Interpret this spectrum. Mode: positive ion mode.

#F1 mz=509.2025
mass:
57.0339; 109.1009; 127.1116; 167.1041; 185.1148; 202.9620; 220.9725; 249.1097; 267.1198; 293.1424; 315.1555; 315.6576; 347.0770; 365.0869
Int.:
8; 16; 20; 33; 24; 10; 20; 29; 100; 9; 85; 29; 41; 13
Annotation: Small ions: 127.1116 C8H15O+, 109.1009 C8H13+, 57.0339 C3H5O+. No formula scored well. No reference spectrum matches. tR 3.0 min.

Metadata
Organism: Homo sapiens
MS platform: Q Exactive
Study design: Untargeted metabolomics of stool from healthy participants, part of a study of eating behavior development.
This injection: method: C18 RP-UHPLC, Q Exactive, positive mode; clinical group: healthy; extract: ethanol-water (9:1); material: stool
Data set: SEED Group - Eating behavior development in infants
